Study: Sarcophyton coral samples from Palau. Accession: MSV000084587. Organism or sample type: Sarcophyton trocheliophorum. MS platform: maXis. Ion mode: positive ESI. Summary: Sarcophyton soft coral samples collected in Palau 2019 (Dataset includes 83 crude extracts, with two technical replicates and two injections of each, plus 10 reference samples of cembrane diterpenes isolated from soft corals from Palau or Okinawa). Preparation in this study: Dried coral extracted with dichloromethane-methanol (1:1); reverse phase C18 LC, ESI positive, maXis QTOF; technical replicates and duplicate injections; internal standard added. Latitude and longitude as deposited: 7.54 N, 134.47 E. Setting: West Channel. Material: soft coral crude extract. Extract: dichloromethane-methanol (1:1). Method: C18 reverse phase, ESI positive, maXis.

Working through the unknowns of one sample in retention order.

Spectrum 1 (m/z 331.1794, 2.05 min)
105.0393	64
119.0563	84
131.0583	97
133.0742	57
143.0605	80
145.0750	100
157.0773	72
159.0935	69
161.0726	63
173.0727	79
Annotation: Formula: undetermined. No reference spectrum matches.

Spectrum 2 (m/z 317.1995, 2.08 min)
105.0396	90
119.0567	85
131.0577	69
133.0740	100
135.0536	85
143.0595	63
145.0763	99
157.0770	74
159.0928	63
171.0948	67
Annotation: Formula: undetermined. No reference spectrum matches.

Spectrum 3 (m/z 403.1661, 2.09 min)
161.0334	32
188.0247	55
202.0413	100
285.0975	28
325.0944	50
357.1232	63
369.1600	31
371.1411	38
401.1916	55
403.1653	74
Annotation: Reads as metal adduct ion.

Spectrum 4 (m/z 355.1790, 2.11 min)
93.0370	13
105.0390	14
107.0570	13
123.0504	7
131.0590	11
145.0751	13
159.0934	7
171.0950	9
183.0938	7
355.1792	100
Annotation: Formula: undetermined. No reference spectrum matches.

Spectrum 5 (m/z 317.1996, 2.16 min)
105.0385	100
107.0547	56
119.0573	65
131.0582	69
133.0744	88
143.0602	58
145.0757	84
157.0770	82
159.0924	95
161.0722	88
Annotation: Formula: undetermined. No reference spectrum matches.

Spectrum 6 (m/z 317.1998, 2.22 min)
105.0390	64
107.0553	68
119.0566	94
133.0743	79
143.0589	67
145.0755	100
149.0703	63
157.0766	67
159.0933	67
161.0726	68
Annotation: Formula: undetermined. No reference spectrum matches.

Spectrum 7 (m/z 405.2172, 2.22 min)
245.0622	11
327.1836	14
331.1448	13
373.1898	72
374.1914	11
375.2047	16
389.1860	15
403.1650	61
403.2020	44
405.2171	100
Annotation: Losses from the precursor: CH2O to 375.2047, CH4O to 373.1898. Formula: undetermined. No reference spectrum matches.

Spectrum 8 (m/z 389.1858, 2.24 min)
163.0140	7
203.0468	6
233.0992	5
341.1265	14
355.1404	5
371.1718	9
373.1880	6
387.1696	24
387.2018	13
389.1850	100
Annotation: Best ion formula, uncertain: C24H25N2O3+. A better scan would help confirm this.

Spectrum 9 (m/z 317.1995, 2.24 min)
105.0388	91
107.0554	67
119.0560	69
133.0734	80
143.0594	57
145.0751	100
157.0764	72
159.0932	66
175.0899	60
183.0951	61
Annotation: Formula: undetermined. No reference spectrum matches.

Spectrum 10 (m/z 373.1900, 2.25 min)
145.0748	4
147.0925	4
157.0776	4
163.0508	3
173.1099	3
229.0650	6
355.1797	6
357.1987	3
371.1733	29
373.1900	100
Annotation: Losses from the precursor: H2O to 355.1797. Formula: undetermined. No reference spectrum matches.

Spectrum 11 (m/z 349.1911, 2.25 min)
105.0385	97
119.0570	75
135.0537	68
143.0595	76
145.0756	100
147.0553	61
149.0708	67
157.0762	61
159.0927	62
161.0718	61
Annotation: Formula: undetermined. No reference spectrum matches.

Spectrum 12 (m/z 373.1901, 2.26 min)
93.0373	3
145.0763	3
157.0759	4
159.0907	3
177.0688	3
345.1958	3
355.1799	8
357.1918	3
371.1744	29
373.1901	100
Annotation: Losses from the precursor: H2O to 355.1799. Formula: undetermined. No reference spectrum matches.

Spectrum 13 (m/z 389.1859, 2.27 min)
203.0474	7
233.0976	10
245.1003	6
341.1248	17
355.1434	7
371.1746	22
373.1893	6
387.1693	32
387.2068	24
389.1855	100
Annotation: Best ion formula, uncertain: C24H25N2O3+. A better scan would help confirm this.

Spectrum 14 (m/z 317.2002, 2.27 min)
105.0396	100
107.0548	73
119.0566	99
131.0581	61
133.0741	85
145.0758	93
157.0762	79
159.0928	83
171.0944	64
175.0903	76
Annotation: Formula: undetermined. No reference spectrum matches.

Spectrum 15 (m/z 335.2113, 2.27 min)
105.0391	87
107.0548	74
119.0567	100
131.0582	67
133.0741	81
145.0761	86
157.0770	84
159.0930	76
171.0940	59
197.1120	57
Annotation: Formula: undetermined. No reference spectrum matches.

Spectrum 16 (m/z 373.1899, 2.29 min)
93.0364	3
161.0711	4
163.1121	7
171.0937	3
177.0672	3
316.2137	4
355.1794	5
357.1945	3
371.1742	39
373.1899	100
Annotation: Losses from the precursor: H2O to 355.1794. By mass alone: 163.1121 C11H15O+. Formula: undetermined. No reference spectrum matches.

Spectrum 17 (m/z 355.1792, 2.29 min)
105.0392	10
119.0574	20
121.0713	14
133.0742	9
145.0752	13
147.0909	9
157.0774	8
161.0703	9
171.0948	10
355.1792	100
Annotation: Formula: undetermined. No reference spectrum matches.

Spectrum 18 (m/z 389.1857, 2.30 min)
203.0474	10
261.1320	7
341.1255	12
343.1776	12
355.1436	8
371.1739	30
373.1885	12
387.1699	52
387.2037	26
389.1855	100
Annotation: Best ion formula, uncertain: C24H25N2O3+. A better scan would help confirm this.

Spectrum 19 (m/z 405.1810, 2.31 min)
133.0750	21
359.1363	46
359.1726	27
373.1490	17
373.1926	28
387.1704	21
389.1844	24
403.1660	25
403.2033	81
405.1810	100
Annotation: Losses from the precursor: H2O to 387.1704. Formula: undetermined. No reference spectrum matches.

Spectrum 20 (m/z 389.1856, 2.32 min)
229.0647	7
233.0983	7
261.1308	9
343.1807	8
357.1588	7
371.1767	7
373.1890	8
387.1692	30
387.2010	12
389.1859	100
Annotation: Best ion formula, uncertain: C24H25N2O3+. A better scan would help confirm this.

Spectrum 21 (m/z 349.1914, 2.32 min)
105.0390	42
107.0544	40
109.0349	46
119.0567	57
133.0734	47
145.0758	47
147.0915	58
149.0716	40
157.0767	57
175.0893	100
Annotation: Formula: undetermined. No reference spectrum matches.

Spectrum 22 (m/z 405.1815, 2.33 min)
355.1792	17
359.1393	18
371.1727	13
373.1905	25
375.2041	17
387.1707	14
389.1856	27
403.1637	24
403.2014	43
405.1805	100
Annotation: Losses from the precursor: H2O to 387.1707, C2H6O to 359.1393. Formula: undetermined. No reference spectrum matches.

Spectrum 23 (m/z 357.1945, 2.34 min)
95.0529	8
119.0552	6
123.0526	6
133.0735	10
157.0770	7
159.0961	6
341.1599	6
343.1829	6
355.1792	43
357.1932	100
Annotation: Formula candidates: C17H30N2O4P+, score 0.52. Top candidate: [M+H]+ of C17H29N2O4P. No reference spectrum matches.

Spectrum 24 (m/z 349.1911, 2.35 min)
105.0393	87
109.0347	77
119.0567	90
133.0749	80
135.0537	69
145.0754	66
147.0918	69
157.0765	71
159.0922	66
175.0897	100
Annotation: Formula: undetermined. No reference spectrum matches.

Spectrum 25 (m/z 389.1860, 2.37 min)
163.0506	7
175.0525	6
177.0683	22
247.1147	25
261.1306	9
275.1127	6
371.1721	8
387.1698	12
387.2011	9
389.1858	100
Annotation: Best ion formula, uncertain: C24H25N2O3+. A better scan would help confirm this.

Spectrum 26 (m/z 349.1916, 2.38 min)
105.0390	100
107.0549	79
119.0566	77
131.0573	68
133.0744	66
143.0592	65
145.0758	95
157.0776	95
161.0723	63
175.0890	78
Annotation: Formula: undetermined. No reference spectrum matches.

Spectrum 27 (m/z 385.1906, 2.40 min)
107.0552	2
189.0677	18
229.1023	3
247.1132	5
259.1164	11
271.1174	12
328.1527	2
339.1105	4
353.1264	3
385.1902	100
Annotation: Formula: undetermined. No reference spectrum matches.

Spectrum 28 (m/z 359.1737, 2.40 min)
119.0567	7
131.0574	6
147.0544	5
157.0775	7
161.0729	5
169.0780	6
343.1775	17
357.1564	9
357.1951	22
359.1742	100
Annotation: Formula: undetermined. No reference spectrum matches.

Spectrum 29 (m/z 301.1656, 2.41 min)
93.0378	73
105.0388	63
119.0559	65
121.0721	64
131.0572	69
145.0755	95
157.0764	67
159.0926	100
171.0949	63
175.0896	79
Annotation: Formula: undetermined. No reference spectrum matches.

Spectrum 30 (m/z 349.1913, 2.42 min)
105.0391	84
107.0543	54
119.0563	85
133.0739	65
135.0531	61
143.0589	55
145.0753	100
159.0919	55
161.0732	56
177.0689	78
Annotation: Formula: undetermined. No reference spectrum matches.
